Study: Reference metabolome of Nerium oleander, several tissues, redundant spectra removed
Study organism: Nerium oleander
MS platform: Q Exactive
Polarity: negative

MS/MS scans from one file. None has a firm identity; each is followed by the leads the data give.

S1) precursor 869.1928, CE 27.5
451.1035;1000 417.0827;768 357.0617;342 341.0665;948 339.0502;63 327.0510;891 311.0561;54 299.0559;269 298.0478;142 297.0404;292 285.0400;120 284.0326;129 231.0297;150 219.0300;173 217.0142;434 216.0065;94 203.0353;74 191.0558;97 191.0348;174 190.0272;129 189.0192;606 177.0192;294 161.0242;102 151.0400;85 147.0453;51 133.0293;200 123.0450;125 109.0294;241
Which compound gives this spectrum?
Best ion formula, uncertain: C44H37O19-. (p = 0.58).
Fragment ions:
- m/z 109.0294 C6H5O2-
- m/z 123.0450 C7H7O2-
- m/z 133.0293 C8H5O2-
- m/z 147.0453 C9H7O2-
- m/z 151.0400 C8H7O3-
- m/z 161.0242 C9H5O3-
- m/z 177.0192 C9H5O4-
- m/z 190.0272 C10H6O4-•
- m/z 191.0348 C10H7O4-
- m/z 191.0558 C7H11O6-
- m/z 203.0353 C11H7O4-
- m/z 219.0300 C11H7O5-
- m/z 231.0297 C12H7O5-
- m/z 284.0326 C15H8O6-•
- m/z 285.0400 C15H9O6-
- m/z 297.0404 C16H9O6-
- m/z 298.0478 C16H10O6-•
- m/z 299.0559 C16H11O6-
- m/z 311.0561 C17H11O6-
- m/z 327.0510 C17H11O7-
- m/z 339.0502 C18H11O7-
- m/z 341.0665 C18H13O7-
- m/z 357.0617 C18H13O8-
- m/z 417.0827 C20H17O10-
- m/z 451.1035 C24H19O9-

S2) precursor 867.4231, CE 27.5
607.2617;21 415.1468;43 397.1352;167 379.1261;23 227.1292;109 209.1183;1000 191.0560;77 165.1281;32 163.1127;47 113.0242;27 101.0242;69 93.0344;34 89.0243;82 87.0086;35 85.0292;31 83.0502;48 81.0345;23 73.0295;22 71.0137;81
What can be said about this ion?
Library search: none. Formula: undetermined. By mass alone: 101.0242 C4H5O3-, 89.0243 C3H5O3-, 71.0137 C3H3O2-.

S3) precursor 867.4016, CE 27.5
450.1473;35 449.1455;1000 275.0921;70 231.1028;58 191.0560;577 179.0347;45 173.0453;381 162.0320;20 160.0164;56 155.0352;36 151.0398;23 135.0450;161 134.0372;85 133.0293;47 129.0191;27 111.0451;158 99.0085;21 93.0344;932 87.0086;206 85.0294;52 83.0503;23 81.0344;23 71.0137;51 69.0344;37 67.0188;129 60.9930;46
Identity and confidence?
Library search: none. Formula: undetermined. By mass alone: 111.0451 C6H7O2-, 93.0344 C6H5O-, 87.0086 C3H3O3-, 85.0294 C4H5O2-, 71.0137 C3H3O2-, 67.0188 C4H3O-.

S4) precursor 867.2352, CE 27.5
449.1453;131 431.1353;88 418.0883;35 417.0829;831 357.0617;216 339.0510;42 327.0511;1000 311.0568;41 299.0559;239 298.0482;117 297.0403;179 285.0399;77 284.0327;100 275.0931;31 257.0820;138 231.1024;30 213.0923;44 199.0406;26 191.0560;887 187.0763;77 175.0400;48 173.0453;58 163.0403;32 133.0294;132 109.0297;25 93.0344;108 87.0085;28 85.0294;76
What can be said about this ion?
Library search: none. Formula: undetermined. By mass alone: 173.0453 C7H9O5-, 93.0344 C6H5O-, 85.0294 C4H5O2-.

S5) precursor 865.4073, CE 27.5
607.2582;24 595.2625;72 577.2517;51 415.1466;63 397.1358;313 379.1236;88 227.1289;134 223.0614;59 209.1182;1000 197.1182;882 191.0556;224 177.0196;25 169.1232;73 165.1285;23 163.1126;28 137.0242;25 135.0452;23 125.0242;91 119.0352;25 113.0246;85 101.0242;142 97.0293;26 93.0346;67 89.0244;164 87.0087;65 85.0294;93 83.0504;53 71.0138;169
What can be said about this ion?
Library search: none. Formula: undetermined. By mass alone: 169.1232 C10H17O2-, 125.0242 C6H5O3-, 113.0246 C5H5O3-, 101.0242 C4H5O3-, 93.0346 C6H5O-, 89.0244 C3H5O3-, 87.0087 C3H3O3-, 85.0294 C4H5O2-, 83.0504 C5H7O-, 71.0138 C3H3O2-.

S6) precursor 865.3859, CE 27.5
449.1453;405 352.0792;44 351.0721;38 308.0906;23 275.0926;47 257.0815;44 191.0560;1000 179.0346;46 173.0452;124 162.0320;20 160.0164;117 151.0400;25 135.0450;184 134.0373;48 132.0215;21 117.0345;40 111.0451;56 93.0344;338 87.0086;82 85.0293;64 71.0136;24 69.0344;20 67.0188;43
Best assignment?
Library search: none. Formula: undetermined. By mass alone: 111.0451 C6H7O2-, 93.0344 C6H5O-, 87.0086 C3H3O3-, 85.0293 C4H5O2-.

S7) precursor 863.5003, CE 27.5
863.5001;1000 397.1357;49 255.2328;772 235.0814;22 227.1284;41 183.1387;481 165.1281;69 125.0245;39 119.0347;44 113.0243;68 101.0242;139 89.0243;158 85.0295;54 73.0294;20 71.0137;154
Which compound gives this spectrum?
C43H75O17-; most likely C43H76O17 as [M-H]-. No structure assigned. (p = 0.74).
Fragment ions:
- m/z 71.0137 C3H3O2-
- m/z 85.0295 C4H5O2-
- m/z 89.0243 C3H5O3-
- m/z 101.0242 C4H5O3-
- m/z 113.0243 C5H5O3-
- m/z 119.0347 C4H7O4-
- m/z 125.0245 C6H5O3-
- m/z 165.1281 C11H17O-
- m/z 183.1387 C11H19O2-
- m/z 227.1284 C12H19O4-
- m/z 255.2328 C16H31O2-
- m/z 397.1357 C15H25O12-
- m/z 863.5001 C43H75O17- (precursor)

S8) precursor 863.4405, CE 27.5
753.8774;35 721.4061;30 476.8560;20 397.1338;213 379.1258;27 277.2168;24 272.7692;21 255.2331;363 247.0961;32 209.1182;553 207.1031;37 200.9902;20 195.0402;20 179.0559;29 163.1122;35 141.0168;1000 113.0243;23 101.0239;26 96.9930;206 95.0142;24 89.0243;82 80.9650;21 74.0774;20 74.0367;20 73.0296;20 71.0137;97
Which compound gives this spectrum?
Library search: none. Formula: undetermined. By mass alone: 89.0243 C3H5O3-, 71.0137 C3H3O2-.

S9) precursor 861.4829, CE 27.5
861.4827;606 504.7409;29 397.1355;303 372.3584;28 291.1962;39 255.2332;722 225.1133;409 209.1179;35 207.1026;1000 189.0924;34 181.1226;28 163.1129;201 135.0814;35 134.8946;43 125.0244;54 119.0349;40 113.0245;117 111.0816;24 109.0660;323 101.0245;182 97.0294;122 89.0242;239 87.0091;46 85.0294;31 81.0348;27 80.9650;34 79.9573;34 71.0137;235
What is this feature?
C43H73O17-; most likely C43H74O17 as [M-H]-. No structure assigned. (p = 0.76).
Fragment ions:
- m/z 71.0137 C3H3O2-
- m/z 87.0091 C3H3O3-
- m/z 89.0242 C3H5O3-
- m/z 97.0294 C5H5O2-
- m/z 101.0245 C4H5O3-
- m/z 109.0660 C7H9O-
- m/z 113.0245 C5H5O3-
- m/z 119.0349 C4H7O4-
- m/z 125.0244 C6H5O3-
- m/z 163.1129 C11H15O-
- m/z 207.1026 C12H15O3-
- m/z 225.1133 C12H17O4-
- m/z 255.2332 C16H31O2-
- m/z 397.1355 C15H25O12-
- m/z 861.4827 C43H73O17- (precursor)

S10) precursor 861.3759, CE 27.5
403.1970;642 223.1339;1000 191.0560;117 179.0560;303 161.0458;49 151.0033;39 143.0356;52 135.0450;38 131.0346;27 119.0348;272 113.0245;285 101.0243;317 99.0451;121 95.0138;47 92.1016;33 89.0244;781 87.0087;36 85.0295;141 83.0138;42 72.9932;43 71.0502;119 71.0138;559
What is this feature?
Best ion formula, uncertain: C40H61O20-. (p = 0.61).
Fragment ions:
- m/z 71.0138 C3H3O2-
- m/z 71.0502 C4H7O-
- m/z 72.9932 C2HO3-
- m/z 83.0138 C4H3O2-
- m/z 85.0295 C4H5O2-
- m/z 89.0244 C3H5O3-
- m/z 95.0138 C5H3O2-
- m/z 99.0451 C5H7O2-
- m/z 101.0243 C4H5O3-
- m/z 113.0245 C5H5O3-
- m/z 119.0348 C4H7O4-
- m/z 143.0356 C6H7O4-
- m/z 161.0458 C6H9O5-
- m/z 179.0560 C6H11O6-
- m/z 191.0560 C7H11O6-
- m/z 223.1339 C13H19O3-
- m/z 403.1970 C19H31O9-

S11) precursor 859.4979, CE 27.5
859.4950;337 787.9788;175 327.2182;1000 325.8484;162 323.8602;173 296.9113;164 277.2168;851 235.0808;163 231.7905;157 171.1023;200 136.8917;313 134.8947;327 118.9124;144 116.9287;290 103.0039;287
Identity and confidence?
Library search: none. Formula: undetermined. By mass alone: 171.1023 C9H15O3-, 103.0039 C3H3O4-.

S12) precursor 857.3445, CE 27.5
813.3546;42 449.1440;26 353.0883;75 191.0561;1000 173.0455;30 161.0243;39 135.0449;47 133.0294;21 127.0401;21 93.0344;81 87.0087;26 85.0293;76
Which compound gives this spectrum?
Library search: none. Formula: undetermined. By mass alone: 93.0344 C6H5O-, 85.0293 C4H5O2-.

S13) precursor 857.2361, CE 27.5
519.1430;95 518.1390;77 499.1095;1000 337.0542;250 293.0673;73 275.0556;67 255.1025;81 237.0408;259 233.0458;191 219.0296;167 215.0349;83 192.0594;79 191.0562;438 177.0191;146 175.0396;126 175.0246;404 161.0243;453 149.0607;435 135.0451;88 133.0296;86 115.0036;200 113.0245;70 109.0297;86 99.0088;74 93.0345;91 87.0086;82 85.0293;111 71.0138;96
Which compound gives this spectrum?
Best ion formula, uncertain: C37H45O23-. (p = 0.78).
Fragment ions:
- m/z 71.0138 C3H3O2-
- m/z 85.0293 C4H5O2-
- m/z 87.0086 C3H3O3-
- m/z 93.0345 C6H5O-
- m/z 99.0088 C4H3O3-
- m/z 109.0297 C6H5O2-
- m/z 113.0245 C5H5O3-
- m/z 115.0036 C4H3O4-
- m/z 133.0296 C8H5O2-
- m/z 135.0451 C8H7O2-
- m/z 149.0607 C9H9O2-
- m/z 161.0243 C9H5O3-
- m/z 175.0246 C6H7O6-
- m/z 175.0396 C10H7O3-
- m/z 177.0191 C9H5O4-
- m/z 191.0562 C7H11O6-
- m/z 215.0349 C12H7O4-
- m/z 219.0296 C11H7O5-
- m/z 233.0458 C12H9O5-
- m/z 237.0408 C11H9O6-
- m/z 255.1025 C16H15O3-
- m/z 275.0556 C14H11O6-
- m/z 293.0673 C14H13O7-
- m/z 499.1095 C21H23O14-

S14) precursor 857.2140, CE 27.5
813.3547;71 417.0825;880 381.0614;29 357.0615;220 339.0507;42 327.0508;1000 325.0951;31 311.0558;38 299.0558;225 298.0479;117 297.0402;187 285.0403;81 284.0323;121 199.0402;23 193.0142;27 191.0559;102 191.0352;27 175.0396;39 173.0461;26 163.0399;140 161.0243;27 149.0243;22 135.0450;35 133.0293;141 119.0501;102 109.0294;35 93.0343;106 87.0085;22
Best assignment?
Best ion formula, uncertain: C40H41O21-. (p = 0.75).
Fragment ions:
- m/z 93.0343 C6H5O-
- m/z 119.0501 C8H7O-
- m/z 133.0293 C8H5O2-
- m/z 163.0399 C9H7O3-
- m/z 191.0559 C7H11O6-
- m/z 284.0323 C15H8O6-•
- m/z 285.0403 C15H9O6-
- m/z 297.0402 C16H9O6-
- m/z 298.0479 C16H10O6-•
- m/z 299.0558 C16H11O6-
- m/z 327.0508 C17H11O7-
- m/z 339.0507 C18H11O7-
- m/z 357.0615 C18H13O8-
- m/z 417.0825 C20H17O10-

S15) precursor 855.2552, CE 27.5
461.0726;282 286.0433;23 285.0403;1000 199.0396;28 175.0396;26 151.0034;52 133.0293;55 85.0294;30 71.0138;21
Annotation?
Best ion formula, uncertain: C38H47O22-. (p = 0.51).
Fragment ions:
- m/z 133.0293 C8H5O2-
- m/z 285.0403 C15H9O6-
- m/z 461.0726 C21H17O12-
